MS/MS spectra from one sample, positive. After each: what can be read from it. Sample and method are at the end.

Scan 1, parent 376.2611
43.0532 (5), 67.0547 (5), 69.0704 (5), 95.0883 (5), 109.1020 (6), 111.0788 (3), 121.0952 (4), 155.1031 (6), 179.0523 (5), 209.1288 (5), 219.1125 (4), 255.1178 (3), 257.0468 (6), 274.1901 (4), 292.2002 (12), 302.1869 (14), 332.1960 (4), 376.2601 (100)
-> Tentative composition C21H34N3O3+. This ion alone may not settle the call. Eluted at 5.2 min.

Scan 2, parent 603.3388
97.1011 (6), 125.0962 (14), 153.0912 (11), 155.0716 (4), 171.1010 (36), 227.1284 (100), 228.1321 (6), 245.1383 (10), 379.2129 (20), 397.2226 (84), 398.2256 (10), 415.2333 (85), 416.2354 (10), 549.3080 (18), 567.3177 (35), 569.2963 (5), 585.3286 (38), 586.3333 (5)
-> Tentative composition C30H51O12+. Eluted at 5.4 min.
Peaks: m/z 97.1011 C7H13+; m/z 125.0962 C8H13O+; m/z 153.0912 C9H13O2+; m/z 155.0716 C8H11O3+; m/z 171.1010 C9H15O3+; m/z 227.1284 C12H19O4+; m/z 245.1383 C12H21O5+; m/z 379.2129 C21H31O6+; m/z 397.2226 C21H33O7+; m/z 415.2333 C21H35O8+ (C9H16O4 lost); m/z 549.3080 C30H45O9+ (3 H2O lost); m/z 567.3177 C30H47O10+ (2 H2O lost); m/z 569.2963 C29H45O11+ (CH6O lost); m/z 585.3286 C30H49O11+ (H2O lost)

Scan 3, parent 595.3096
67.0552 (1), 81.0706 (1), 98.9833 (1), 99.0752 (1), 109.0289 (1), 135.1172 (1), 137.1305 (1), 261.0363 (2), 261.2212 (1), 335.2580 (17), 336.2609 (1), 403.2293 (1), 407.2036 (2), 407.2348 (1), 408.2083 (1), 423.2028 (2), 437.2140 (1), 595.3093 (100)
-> Fragments with one fitting formula: 109.0289 C6H5O2+, 81.0706 C6H9+, 67.0552 C5H7+. No formula scored well. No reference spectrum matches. Eluted at 5.5 min.

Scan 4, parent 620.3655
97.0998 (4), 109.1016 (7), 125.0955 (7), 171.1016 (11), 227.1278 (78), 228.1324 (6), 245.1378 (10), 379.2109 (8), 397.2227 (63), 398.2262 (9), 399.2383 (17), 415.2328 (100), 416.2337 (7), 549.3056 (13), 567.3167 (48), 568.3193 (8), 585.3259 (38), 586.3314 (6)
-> Tentative composition C30H54NO12+. Eluted at 5.6 min.
Peaks: m/z 109.1016 C8H13+; m/z 125.0955 C8H13O+; m/z 171.1016 C9H15O3+; m/z 227.1278 C12H19O4+; m/z 245.1378 C12H21O5+; m/z 397.2227 C21H33O7+; m/z 399.2383 C21H35O7+; m/z 415.2328 C21H35O8+; m/z 549.3056 C30H45O9+ (H9NO3 lost); m/z 567.3167 C30H47O10+ (2 H2O + NH3 lost); m/z 585.3259 C30H49O11+ (H2O + NH3 lost)

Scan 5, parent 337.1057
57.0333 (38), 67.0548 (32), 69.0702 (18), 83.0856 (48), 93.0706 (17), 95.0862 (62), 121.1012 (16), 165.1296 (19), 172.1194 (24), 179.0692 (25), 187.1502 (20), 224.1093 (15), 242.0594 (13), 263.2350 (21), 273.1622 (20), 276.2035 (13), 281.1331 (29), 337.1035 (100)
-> Fragments with one fitting formula: 121.1012 C9H13+, 95.0862 C7H11+, 93.0706 C7H9+, 83.0856 C6H11+, 69.0702 C5H9+, 67.0548 C5H7+, 57.0333 C3H5O+. No formula scored well. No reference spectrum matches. Eluted at 5.6 min.

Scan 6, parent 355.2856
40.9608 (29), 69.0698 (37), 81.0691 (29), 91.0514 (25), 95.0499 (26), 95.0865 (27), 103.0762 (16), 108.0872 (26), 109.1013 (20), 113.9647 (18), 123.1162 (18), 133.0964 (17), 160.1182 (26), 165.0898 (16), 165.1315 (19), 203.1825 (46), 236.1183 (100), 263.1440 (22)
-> Tentative composition C21H39O4+. Much of the strong signal is not assigned to this ion. Eluted at 5.7 min.

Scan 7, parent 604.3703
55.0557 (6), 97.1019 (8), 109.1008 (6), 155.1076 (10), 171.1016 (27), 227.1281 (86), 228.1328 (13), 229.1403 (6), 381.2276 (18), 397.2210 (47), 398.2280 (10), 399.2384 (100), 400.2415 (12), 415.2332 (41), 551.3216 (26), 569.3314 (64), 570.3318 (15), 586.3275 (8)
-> Tentative composition C30H54NO11+. Eluted at 5.7 min.
Peaks: m/z 97.1019 C7H13+; m/z 109.1008 C8H13+; m/z 155.1076 C9H15O2+; m/z 171.1016 C9H15O3+; m/z 227.1281 C12H19O4+; m/z 381.2276 C21H33O6+; m/z 397.2210 C21H33O7+; m/z 399.2384 C21H35O7+; m/z 415.2332 C21H35O8+ (C9H19NO3 lost); m/z 551.3216 C30H47O9+ (2 H2O + NH3 lost); m/z 569.3314 C30H49O10+ (H2O + NH3 lost)

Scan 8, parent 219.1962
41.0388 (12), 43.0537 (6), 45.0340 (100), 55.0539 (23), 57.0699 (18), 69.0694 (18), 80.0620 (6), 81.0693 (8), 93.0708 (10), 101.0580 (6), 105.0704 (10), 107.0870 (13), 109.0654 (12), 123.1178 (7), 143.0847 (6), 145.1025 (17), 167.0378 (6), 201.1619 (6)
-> Ion C12H27O3+, likely [M+H]+ of C12H26O3; structure open. Estimated probability 0.72. Eluted at 5.8 min.
Candidates for C12H26O3 [M+H]+, with the chance of each: 8,8-Dimethoxy-2,6-dimethyl-2-octanol, COC(CC(C)CCCC(C)(C)O)OC (0.07); OCCCCCCCCCCOCCO (in silico) (0.05); none of these (0.88)
Peaks: m/z 41.0388 C3H5+ (C9H22O3 lost); m/z 43.0537 C3H7+ (C9H20O3 lost); m/z 45.0340 C2H5O+ (C10H22O2 lost); m/z 55.0539 C4H7+ (C8H20O3 lost); m/z 57.0699 C4H9+ (C8H18O3 lost); m/z 69.0694 C5H9+ (C7H18O3 lost); m/z 81.0693 C6H9+ (C6H18O3 lost); m/z 93.0708 C7H9+ (C5H18O3 lost); m/z 123.1178 C9H15+ (C3H12O3 lost)

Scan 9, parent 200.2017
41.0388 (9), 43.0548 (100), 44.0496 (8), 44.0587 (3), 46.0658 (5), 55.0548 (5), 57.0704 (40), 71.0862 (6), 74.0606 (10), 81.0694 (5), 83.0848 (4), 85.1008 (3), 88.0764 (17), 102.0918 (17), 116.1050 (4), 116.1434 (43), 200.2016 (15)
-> Tentative composition C12H26NO+. This spectrum alone may not be enough to confirm it. Estimated probability 0.54. Eluted at 5.8 min.
Candidates for C12H25NO [M+H]+, with the chance of each: Dodecanamide, CCCCCCCCCCCC(N)=O (0.27); none of these (0.73)
Peaks: m/z 41.0388 C3H5+ (C9H21NO lost); m/z 43.0548 C3H7+ (C9H19NO lost); m/z 44.0496 C2H6N+ (C10H20O lost); m/z 46.0658 C2H8N+ (C10H18O lost); m/z 55.0548 C4H7+ (C8H19NO lost); m/z 57.0704 C4H9+ (C8H17NO lost); m/z 71.0862 C5H11+ (C7H15NO lost); m/z 74.0606 C3H8NO+ (C9H18 lost); m/z 81.0694 C6H9+ (C6H17NO lost); m/z 88.0764 C4H10NO+ (C8H16 lost); m/z 102.0918 C5H12NO+ (C7H14 lost); m/z 116.1434 C7H18N+ (C5H8O lost); m/z 200.2016 C12H26NO+ (precursor)

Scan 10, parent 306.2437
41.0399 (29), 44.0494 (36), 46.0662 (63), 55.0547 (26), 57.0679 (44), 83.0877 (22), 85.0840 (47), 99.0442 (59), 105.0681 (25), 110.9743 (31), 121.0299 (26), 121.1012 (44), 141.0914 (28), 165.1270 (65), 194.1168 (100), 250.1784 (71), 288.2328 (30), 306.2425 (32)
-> Tentative composition C19H32NO2+. Estimated probability 0.83. Eluted at 5.9 min.
Peaks: m/z 44.0494 C2H6N+; m/z 46.0662 C2H8N+; m/z 55.0547 C4H7+; m/z 99.0442 C5H7O2+; m/z 121.1012 C9H13+ (C10H19NO2 lost); m/z 141.0914 C8H13O2+ (C11H19N lost); m/z 165.1270 C11H17O+ (C8H15NO lost); m/z 194.1168 C11H16NO2+ (C8H16 lost); m/z 288.2328 C19H30NO+ (H2O lost); m/z 306.2425 C19H32NO2+ (precursor)

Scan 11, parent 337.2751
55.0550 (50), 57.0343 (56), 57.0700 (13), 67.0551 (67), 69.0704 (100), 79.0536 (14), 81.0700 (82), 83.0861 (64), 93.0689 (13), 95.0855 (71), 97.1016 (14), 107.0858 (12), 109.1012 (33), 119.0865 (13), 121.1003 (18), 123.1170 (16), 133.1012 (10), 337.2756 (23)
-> A weak lead: MG 18:2, C21H38O4, [M+H-H2O]+. Estimated probability 0.70. Eluted at 5.9 min.
Peaks: m/z 55.0550 C4H7+; m/z 57.0343 C3H5O+; m/z 57.0700 C4H9+; m/z 67.0551 C5H7+; m/z 69.0704 C5H9+; m/z 79.0536 C6H7+; m/z 81.0700 C6H9+; m/z 83.0861 C6H11+; m/z 95.0855 C7H11+; m/z 97.1016 C7H13+; m/z 107.0858 C8H11+; m/z 109.1012 C8H13+; m/z 119.0865 C9H11+; m/z 123.1170 C9H15+; m/z 133.1012 C10H13+; m/z 337.2756 C21H37O3+ (precursor)

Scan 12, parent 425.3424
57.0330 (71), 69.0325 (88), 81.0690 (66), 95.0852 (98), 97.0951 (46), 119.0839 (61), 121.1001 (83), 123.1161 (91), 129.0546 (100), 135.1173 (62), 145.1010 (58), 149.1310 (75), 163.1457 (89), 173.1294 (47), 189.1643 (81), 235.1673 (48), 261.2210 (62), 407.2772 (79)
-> The ion is C29H45O2+. Eluted at 6.0 min.

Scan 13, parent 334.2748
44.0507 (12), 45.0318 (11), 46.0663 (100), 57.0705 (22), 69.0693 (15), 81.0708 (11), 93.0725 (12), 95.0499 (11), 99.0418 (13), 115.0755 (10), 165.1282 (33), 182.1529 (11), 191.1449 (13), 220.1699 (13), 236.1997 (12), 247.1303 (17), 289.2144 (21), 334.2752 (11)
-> Tentative composition C21H36NO2+. Eluted at 6.1 min.

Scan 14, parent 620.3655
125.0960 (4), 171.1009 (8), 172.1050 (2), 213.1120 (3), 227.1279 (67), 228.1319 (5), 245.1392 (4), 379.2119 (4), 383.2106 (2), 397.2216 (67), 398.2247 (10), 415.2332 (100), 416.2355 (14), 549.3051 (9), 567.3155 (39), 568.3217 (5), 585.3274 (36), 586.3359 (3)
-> Tentative composition C30H54NO12+. Eluted at 6.2 min.
Peaks: m/z 171.1009 C9H15O3+; m/z 227.1279 C12H19O4+; m/z 245.1392 C12H21O5+; m/z 397.2216 C21H33O7+; m/z 415.2332 C21H35O8+; m/z 549.3051 C30H45O9+ (H9NO3 lost); m/z 567.3155 C30H47O10+ (2 H2O + NH3 lost); m/z 585.3274 C30H49O11+ (H2O + NH3 lost)

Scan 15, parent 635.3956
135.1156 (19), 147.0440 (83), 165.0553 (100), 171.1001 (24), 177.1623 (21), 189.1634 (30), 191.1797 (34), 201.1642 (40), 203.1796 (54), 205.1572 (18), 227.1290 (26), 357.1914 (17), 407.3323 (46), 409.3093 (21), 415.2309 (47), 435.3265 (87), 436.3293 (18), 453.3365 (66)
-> Tentative composition C39H55O7+. Class: Prenol lipids. Estimated probability 0.70. Eluted at 6.2 min.
Candidates for C39H54O7 [M+H]+, with the chance of each: 3-O-Coumaroylarjunolic acid, CC1(C)CCC2(C(=O)O)CCC3(C)C(=CCC4C5(C)CC(O)C(OC(=O)C=Cc6ccc(O)cc6)C(C)(CO)C5CCC43C)C2C1 (0.15); none of these (0.85)
Peaks: m/z 147.0440 C9H7O2+; m/z 165.0553 C9H9O3+; m/z 189.1634 C14H21+; m/z 191.1797 C14H23+; m/z 201.1642 C15H21+; m/z 203.1796 C15H23+; m/z 227.1290 C12H19O4+; m/z 357.1914 C18H29O7+; m/z 407.3323 C29H43O+; m/z 409.3093 C28H41O2+; m/z 435.3265 C30H43O2+; m/z 453.3365 C30H45O3+ (C9H10O4 lost)

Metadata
Method: positive ESI, C18, iterative data-dependent MS/MS, collision energy 20 eV
Run type: pooled QC
Title: Apple Fruit Methanolic Extraction of Metabolites - Data Dependent LC-MSMS
